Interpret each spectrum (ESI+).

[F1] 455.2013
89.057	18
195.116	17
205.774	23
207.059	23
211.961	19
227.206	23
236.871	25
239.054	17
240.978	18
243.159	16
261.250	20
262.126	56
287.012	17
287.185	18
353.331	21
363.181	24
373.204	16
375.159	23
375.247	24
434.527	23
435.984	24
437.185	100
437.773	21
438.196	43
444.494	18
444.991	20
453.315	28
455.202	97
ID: Losses from the precursor: SO3 to 375.247. Elutes at 6.1 min.

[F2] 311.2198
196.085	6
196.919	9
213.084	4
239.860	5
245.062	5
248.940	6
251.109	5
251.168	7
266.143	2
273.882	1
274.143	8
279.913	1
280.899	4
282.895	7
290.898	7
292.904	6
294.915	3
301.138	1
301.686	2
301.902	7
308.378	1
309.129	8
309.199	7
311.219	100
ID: Best ion formula, uncertain: C16H32NaO4+. Another ion of the same compound would help confirm this. Elutes at 6.0 min.

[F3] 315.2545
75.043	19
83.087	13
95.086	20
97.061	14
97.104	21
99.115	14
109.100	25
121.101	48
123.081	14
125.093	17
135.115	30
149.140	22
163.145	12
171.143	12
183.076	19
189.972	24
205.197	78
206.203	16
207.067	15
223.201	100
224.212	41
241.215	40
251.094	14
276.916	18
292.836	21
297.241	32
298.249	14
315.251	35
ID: Ion formula C18H35O4+; adduct and structure open. Elutes at 6.4 min.

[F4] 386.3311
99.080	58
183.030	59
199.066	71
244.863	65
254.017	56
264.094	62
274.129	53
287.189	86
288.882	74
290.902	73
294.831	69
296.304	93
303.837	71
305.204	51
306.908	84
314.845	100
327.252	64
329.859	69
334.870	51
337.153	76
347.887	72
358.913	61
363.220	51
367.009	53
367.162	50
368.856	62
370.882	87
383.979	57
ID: Best ion formula, uncertain: C22H44NO4+. This scan alone may not settle the call. Much of the strong signal is not assigned to this ion. Elutes at 5.9 min.

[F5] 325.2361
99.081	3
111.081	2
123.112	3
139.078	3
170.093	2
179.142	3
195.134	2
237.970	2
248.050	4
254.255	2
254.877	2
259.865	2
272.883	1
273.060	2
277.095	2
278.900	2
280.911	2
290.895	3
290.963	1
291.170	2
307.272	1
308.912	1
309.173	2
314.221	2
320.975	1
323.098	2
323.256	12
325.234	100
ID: Best ion formula, uncertain: C17H34NaO4+. Another ion of the same compound would help confirm this. Elutes at 6.4 min.

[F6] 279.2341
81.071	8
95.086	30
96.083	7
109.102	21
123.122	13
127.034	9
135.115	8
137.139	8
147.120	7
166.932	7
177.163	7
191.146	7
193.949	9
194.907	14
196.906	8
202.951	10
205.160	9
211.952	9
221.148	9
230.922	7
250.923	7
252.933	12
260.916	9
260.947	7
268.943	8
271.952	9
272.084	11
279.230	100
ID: Best ion formula, uncertain: C18H31O2+. Elutes at 5.9 min.

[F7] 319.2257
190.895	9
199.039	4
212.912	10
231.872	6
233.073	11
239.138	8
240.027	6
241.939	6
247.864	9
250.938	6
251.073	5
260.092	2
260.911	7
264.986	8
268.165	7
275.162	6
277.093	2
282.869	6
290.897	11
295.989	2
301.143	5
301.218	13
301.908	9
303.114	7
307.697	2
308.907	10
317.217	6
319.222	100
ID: Ion formula C18H32NaO3+; adduct and structure open. Another ion of the same compound would help confirm this. Elutes at 6.3 min.

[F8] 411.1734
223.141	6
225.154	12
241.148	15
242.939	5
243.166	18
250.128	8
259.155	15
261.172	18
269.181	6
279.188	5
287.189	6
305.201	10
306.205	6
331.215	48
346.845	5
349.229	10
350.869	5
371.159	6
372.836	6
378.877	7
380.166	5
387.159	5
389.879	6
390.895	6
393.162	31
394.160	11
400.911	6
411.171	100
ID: Tentative formulas, best first: C23H27N2O3S+ (72% of fragment height). Losses from the precursor: H2O to 393.162, SO3 to 331.215. Elutes at 6.0 min.

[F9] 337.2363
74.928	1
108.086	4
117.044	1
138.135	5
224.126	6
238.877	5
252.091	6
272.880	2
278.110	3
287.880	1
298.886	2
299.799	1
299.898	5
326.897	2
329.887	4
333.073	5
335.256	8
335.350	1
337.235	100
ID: Best ion formula, uncertain: C20H33O4+. This scan alone may not settle the call. Elutes at 6.4 min.

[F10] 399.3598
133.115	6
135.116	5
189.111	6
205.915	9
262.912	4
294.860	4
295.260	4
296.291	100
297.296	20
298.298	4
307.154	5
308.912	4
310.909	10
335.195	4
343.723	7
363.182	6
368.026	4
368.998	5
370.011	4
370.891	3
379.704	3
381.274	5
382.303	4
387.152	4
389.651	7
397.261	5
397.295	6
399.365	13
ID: Best ion formula, uncertain: C23H47N2O3+. Much of the strong signal is not assigned to this ion. Elutes at 5.9 min.

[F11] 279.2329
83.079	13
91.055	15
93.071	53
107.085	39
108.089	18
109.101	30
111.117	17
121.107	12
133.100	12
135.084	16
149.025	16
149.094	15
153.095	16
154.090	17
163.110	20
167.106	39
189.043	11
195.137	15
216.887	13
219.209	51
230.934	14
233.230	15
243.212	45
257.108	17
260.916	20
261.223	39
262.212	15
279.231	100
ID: Ion formula C18H31O2+; adduct and structure open. Elutes at 6.3 min.
Peaks: m/z 279.231 precursor; m/z 261.223 C18H29O+ (loss of H2O); m/z 243.212 C18H27+ (loss of 2 H2O); m/z 219.209 C16H27+ (loss of C2H4O2); m/z 195.137 C12H19O2+ (loss of C6H12); m/z 167.106 C10H15O2+; m/z 163.110 C11H15O+; m/z 133.100 C10H13+; m/z 111.117 C8H15+; m/z 109.101 C8H13+; m/z 107.085 C8H11+; m/z 93.071 C7H9+; m/z 91.055 C7H7+

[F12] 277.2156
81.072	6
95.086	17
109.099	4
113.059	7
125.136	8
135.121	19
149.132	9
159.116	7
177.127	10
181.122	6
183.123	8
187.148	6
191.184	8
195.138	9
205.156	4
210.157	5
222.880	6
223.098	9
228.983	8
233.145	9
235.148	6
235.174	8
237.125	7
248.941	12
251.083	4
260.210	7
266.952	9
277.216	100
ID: Best ion formula, uncertain: C18H29O2+. Elutes at 5.9 min.

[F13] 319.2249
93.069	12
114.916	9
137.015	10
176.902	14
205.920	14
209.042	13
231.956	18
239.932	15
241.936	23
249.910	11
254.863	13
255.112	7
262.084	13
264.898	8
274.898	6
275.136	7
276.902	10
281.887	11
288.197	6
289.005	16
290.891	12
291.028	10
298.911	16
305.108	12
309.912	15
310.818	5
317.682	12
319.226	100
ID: Best ion formula, uncertain: C20H31O3+. This scan alone may not settle the call. Much of the strong signal is not assigned to this ion. Elutes at 5.9 min.

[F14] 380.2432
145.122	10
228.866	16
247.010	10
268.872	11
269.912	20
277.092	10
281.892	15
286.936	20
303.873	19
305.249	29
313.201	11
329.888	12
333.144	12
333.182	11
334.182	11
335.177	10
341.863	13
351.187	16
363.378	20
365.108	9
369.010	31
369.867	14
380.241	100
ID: Best ion formula, uncertain: C19H35NNaO5+. Another ion of the same compound would help confirm this. Much of the strong signal is not assigned to this ion. Elutes at 5.9 min.

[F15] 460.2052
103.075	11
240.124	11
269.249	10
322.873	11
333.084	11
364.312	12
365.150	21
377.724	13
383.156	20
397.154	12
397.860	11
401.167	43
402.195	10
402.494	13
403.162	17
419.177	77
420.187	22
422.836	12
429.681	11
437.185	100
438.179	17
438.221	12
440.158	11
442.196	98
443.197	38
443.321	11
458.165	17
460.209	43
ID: Losses from the precursor: H2O to 442.196. Elutes at 6.2 min.

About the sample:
Organism: Homo sapiens
MS platform: maXis
Material: facial skin swab
Method: C18 reverse phase, ESI positive, maXis
Extract: ethanol-water 1:1
Clinical group: healthy
Title: Shiseido skin samples
Keywords: skin, beauty products
Accession: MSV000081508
